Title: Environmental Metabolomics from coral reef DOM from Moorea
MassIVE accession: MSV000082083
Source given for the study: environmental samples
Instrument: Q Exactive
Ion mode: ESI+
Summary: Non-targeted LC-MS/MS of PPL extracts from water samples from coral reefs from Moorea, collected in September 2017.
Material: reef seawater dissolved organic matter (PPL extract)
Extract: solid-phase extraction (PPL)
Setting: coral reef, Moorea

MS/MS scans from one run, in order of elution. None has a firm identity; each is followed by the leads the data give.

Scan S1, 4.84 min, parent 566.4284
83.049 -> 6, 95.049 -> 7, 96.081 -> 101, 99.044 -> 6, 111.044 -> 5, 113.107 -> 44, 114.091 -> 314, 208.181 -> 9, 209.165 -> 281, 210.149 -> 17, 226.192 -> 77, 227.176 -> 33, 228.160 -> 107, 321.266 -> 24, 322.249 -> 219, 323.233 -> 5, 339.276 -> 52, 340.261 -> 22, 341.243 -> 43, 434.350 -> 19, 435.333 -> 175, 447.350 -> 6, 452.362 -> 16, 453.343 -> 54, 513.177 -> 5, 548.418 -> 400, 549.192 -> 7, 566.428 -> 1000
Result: [M+H]+ of C30H55N5O5; best candidate, uncertain: O=C1CCCCCNC(=O)CCCCCNC(=O)CCCCCNC(=O)CCCCCNC(=O)CCCCCN1.
Fragment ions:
566.428 = C30H56N5O5+ precursor
548.418 = C30H54N5O4+
453.343 = C24H45N4O4+
435.333 = C24H43N4O3+
434.350 = C24H44N5O2+
341.243 = C18H33N2O4+
339.276 = C18H35N4O2+
322.249 = C18H32N3O2+
321.266 = C18H33N4O+
228.160 = C12H22NO3+
227.176 = C12H23N2O2+
226.192 = C12H24N3O+
210.149 = C12H20NO2+
209.165 = C12H21N2O+
114.091 = C6H12NO+
113.107 = C6H13N2+
96.081 = C6H10N+
Chance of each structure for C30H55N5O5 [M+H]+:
O=C1CCCCCNC(=O)CCCCCNC(=O)CCCCCNC(=O)CCCCCNC(=O)CCCCCN1 (58%)
other (42%)

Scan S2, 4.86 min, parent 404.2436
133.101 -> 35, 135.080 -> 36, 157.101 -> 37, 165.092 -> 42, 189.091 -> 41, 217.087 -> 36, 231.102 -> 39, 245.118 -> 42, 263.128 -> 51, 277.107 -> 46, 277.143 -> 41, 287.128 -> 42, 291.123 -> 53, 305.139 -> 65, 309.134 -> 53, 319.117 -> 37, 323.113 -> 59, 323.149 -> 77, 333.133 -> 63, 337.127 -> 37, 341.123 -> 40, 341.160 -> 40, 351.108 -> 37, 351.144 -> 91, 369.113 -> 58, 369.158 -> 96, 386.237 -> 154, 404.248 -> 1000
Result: Low-mass fragments fit 165.092 C10H13O2+, 157.101 C12H13+, 133.101 C10H13+.

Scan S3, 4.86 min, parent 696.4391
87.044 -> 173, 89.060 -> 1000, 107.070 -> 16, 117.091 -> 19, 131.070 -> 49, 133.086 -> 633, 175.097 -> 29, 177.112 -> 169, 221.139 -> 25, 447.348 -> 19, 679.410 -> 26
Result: [M+NH4]+ of C30H62O16, probably HO-PEG15-OH, OCCOCCOCCOCCOCCOCCOCCOCCOCCOCCOCCOCCOCCOCCOCCO. Class: Organooxygen compounds.
Fragment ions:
177.112 = C8H17O4+
133.086 = C6H13O3+
131.070 = C6H11O3+
89.060 = C4H9O2+
87.044 = C4H7O2+
Chance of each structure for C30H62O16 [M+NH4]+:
HO-PEG15-OH, OCCOCCOCCOCCOCCOCCOCCOCCOCCOCCOCCOCCOCCOCCOCCO (89%)
other (11%)

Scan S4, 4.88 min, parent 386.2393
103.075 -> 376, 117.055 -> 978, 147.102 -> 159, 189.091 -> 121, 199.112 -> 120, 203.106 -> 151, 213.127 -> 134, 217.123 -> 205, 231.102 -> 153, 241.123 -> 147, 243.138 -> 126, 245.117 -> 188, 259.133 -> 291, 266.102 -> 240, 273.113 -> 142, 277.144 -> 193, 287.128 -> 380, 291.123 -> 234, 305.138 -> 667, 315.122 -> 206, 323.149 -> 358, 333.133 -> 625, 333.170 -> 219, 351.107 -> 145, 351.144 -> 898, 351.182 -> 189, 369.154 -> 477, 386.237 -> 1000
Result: Composition C16H36NO9+; not identified further. This scan alone may not settle the call. Some main peaks are unassigned, so the spectrum may be mixed.

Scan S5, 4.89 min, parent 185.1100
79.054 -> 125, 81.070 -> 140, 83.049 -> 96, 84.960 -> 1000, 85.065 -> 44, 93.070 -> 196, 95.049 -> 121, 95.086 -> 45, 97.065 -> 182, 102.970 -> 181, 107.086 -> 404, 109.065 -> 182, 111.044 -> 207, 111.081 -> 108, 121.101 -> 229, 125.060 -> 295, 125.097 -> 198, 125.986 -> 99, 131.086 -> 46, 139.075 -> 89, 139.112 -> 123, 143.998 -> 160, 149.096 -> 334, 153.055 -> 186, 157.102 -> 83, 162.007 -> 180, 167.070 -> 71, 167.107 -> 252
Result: Low-mass fragments fit 157.102 C12H13+, 121.101 C9H13+, 107.086 C8H11+, 93.070 C7H9+, 81.070 C6H9+, 79.054 C6H7+.

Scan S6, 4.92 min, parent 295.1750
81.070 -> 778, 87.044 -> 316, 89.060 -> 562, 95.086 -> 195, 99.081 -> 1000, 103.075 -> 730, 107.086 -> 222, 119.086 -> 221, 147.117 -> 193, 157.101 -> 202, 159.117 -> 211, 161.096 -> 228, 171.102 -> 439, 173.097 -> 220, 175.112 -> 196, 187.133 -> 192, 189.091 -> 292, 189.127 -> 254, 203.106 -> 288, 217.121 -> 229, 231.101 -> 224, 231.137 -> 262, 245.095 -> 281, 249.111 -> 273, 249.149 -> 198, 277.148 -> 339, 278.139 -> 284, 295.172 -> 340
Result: Likely formula C13H26O7 ([M+H]+, ion C13H27O7+). This scan alone may not settle the call.
Fragment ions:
187.133 = C10H19O3+
175.112 = C12H15O+
161.096 = C11H13O+
159.117 = C12H15+
157.101 = C12H13+
147.117 = C11H15+
119.086 = C9H11+
107.086 = C8H11+
103.075 = C5H11O2+
99.081 = C6H11O+
95.086 = C7H11+
89.060 = C4H9O2+
87.044 = C4H7O2+
81.070 = C6H9+

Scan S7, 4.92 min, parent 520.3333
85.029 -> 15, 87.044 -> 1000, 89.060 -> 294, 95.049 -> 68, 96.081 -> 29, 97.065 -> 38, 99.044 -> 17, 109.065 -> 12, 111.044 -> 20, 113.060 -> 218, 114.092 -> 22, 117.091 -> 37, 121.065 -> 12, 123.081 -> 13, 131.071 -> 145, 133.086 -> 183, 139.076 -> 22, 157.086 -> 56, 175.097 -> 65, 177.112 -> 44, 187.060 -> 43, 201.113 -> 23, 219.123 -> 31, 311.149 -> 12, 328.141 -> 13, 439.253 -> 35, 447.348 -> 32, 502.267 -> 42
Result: [M+NH4]+ of C22H46O12, probably undecaethylene glycol, OCCOCCOCCOCCOCCOCCOCCOCCOCCOCCOCCO. Class: Organooxygen compounds.
Fragment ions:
187.060 = C8H11O5+
177.112 = C8H17O4+
175.097 = C8H15O4+
157.086 = C8H13O3+
133.086 = C6H13O3+
131.071 = C6H11O3+
113.060 = C6H9O2+
95.049 = C6H7O+
89.060 = C4H9O2+
87.044 = C4H7O2+
Chance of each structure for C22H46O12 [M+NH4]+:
undecaethylene glycol, OCCOCCOCCOCCOCCOCCOCCOCCOCCOCCOCCO (71%)
other (29%)

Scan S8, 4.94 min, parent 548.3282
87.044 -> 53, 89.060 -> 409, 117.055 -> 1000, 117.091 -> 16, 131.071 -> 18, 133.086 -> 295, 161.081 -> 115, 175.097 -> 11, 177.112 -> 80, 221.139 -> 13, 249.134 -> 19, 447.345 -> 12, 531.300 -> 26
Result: [M+NH4]+ of C23H46O13, probably COC(=O)COCCOCCOCCOCCOCCOCCOCCOCCOCCOCCO. Class: Carboxylic acids and derivatives.
Fragment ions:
177.112 = C8H17O4+
161.081 = C7H13O4+
133.086 = C6H13O3+
117.055 = C5H9O3+
89.060 = C4H9O2+
87.044 = C4H7O2+
Chance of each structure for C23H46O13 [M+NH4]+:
COC(=O)COCCOCCOCCOCCOCCOCCOCCOCCOCCOCCO (73%)
O=C(O)CCOCCOCCOCCOCCOCCOCCOCCOCCOCCOCCO (4%)
other (23%)

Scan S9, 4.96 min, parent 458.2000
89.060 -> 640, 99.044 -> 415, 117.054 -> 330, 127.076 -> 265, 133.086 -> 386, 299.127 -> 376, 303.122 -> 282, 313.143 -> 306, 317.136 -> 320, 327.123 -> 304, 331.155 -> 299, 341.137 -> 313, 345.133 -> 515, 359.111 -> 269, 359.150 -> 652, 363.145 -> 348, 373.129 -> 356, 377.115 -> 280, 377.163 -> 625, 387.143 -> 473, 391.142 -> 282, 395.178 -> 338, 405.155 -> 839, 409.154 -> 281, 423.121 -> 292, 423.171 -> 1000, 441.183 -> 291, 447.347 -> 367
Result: Composition C21H32NO10+; not identified further.
Fragment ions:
405.155 = C21H25O8+
387.143 = C21H23O7+
373.129 = C20H21O7+
363.145 = C19H23O7+
359.150 = C20H23O6+
345.133 = C19H21O6+
341.137 = C20H21O5+
331.155 = C19H23O5+
327.123 = C19H19O5+
313.143 = C19H21O4+
299.127 = C18H19O4+
133.086 = C6H13O3+
127.076 = C7H11O2+
117.054 = C5H9O3+
99.044 = C5H7O2+
89.060 = C4H9O2+

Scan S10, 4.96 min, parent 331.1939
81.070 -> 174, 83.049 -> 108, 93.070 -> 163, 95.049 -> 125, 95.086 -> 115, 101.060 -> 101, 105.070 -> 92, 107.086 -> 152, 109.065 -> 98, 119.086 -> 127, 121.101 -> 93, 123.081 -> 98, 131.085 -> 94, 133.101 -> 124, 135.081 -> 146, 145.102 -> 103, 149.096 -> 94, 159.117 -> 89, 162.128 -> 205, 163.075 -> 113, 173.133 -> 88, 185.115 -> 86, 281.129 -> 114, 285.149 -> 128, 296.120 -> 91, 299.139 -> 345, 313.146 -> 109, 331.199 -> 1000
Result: Low-mass fragments fit 173.133 C13H17+, 162.128 C11H16N+, 159.117 C12H15+, 145.102 C11H13+, 133.101 C10H13+, 131.085 C10H11+, 123.081 C8H11O+, 121.101 C9H13+, 119.086 C9H11+, 109.065 C7H9O+, 107.086 C8H11+, 105.070 C8H9+, 101.060 C5H9O2+, 95.086 C7H11+, 95.049 C6H7O+, 93.070 C7H9+, 83.049 C5H7O+, 81.070 C6H9+.

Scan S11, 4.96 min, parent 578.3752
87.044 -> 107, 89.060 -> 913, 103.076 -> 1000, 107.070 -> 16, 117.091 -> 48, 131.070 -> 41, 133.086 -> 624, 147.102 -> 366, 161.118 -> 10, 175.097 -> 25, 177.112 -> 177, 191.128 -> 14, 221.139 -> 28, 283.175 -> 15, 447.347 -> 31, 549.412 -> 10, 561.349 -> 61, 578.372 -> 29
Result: [M+NH4]+ of C25H52O13, probably COCCOCCOCCOCCOCCOCCOCCOCCOCCOCCOCCOCCO. Class: Organooxygen compounds.
Fragment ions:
578.372 = C25H56NO13+ precursor
561.349 = C25H53O13+
177.112 = C8H17O4+
147.102 = C7H15O3+
133.086 = C6H13O3+
131.070 = C6H11O3+
117.091 = C6H13O2+
103.076 = C5H11O2+
89.060 = C4H9O2+
87.044 = C4H7O2+
Chance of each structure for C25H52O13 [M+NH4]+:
COCCOCCOCCOCCOCCOCCOCCOCCOCCOCCOCCOCCO (70%)
other (30%)

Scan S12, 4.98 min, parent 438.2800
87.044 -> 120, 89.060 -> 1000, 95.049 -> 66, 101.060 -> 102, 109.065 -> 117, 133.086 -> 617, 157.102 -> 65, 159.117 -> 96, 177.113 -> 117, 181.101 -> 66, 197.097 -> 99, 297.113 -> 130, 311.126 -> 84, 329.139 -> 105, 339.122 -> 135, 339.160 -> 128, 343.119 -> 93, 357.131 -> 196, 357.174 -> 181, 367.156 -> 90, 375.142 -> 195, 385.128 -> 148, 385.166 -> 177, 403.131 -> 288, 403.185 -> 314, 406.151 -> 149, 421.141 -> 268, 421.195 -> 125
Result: Low-mass fragments fit 159.117 C12H15+, 157.102 C12H13+, 133.086 C6H13O3+, 109.065 C7H9O+, 101.060 C5H9O2+, 95.049 C6H7O+, 89.060 C4H9O2+, 87.044 C4H7O2+.

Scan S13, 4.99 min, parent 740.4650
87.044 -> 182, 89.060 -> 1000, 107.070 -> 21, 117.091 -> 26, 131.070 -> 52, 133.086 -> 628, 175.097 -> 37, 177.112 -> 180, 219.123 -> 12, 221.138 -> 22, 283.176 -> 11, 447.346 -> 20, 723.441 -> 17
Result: [M+NH4]+ of C32H66O17, probably HO-PEG16-OH, OCCOCCOCCOCCOCCOCCOCCOCCOCCOCCOCCOCCOCCOCCOCCOCCO. Class: Organooxygen compounds.
Fragment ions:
177.112 = C8H17O4+
133.086 = C6H13O3+
131.070 = C6H11O3+
89.060 = C4H9O2+
87.044 = C4H7O2+
Chance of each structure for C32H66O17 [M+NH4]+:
HO-PEG16-OH, OCCOCCOCCOCCOCCOCCOCCOCCOCCOCCOCCOCCOCCOCCOCCOCCO (84%)
other (16%)

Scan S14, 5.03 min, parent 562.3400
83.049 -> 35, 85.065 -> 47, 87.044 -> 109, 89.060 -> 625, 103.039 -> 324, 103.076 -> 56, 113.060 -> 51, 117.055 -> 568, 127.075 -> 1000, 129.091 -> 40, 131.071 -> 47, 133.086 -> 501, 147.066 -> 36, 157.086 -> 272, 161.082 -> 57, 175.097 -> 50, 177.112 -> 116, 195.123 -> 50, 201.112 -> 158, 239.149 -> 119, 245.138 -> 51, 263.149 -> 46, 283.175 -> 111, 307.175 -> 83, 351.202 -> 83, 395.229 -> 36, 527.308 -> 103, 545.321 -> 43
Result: Ranked ion formulas (unconfirmed): C31H48NO8+ (score 0.24, explains 96%); C28H52NO8S+ (score 0.09, explains 96%). Low-mass fragments fit 157.086 C8H13O3+, 133.086 C6H13O3+, 127.075 C7H11O2+, 117.055 C5H9O3+, 113.060 C6H9O2+, 103.076 C5H11O2+, 103.039 C4H7O3+, 89.060 C4H9O2+, 87.044 C4H7O2+.

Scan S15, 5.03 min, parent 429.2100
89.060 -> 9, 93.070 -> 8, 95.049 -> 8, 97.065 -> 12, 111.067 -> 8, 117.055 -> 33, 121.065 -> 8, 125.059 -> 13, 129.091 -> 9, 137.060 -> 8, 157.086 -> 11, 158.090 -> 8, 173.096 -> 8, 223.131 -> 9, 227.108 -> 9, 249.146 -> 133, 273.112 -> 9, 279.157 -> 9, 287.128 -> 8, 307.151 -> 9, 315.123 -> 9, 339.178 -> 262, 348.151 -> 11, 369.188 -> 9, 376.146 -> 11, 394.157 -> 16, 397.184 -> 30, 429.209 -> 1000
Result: Ranked ion formulas (unconfirmed): C19H34NaO9+ (score 0.21, explains 81%). Mass differences fit CH4O to 397.184, C6H12O6 to 249.146. Low-mass fragments fit 117.055 C5H9O3+.

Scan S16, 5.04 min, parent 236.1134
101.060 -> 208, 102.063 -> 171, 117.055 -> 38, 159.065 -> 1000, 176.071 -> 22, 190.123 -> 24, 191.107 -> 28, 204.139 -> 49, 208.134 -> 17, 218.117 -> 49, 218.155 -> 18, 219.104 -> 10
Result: Likely formula C9H14O6 ([M+NH4]+, ion C9H18NO6+). This scan alone may not settle the call.
Fragment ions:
159.065 = C7H11O4+
101.060 = C5H9O2+
Chance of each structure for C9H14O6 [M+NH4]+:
triacetin, CC(=O)OCC(COC(C)=O)OC(C)=O (22%)
1,1-diacetyloxypropan-2-yl acetate, CC(=O)OC(C)C(OC(C)=O)OC(C)=O (8%)
6-(acetyloxymethoxy)-6-oxohexanoic acid, CC(=O)OCOC(=O)CCCCC(=O)O (8%)
3,3-diacetyloxypropyl acetate, CC(=O)OCCC(OC(C)=O)OC(C)=O (5%)
other (57%)

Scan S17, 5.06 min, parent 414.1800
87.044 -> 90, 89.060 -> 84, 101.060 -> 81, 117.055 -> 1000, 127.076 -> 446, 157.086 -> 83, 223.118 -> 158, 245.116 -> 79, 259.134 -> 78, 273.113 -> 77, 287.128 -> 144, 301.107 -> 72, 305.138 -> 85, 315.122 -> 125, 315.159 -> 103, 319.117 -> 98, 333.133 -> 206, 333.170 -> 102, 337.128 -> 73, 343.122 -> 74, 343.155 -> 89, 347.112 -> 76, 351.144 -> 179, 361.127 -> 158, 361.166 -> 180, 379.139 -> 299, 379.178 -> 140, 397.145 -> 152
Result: Reads as metal adduct ion. This scan alone may not settle the call.

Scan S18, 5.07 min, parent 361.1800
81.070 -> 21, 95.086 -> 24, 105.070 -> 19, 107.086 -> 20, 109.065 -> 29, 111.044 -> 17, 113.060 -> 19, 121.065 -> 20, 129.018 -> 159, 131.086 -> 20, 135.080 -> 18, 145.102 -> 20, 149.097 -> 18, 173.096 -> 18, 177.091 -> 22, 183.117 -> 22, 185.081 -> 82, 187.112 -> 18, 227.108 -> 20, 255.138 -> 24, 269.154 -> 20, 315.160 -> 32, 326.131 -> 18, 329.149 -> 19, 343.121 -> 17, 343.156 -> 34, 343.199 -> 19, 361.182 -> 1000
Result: Low-mass fragments fit 149.097 C10H13O+, 145.102 C11H13+, 135.080 C9H11O+, 131.086 C10H11+, 121.065 C8H9O+, 113.060 C6H9O2+, 111.044 C6H7O2+, 107.086 C8H11+, 105.070 C8H9+, 95.086 C7H11+, 81.070 C6H9+.

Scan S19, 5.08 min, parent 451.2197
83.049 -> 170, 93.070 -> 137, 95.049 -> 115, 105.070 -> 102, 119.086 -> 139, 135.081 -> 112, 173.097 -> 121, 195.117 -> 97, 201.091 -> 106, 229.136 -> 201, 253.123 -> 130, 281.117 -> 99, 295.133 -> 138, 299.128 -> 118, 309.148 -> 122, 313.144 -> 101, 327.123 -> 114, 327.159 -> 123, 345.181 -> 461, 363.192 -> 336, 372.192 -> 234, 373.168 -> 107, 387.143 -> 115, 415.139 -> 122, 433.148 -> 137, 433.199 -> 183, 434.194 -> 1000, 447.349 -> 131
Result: Reads as metal adduct ion.
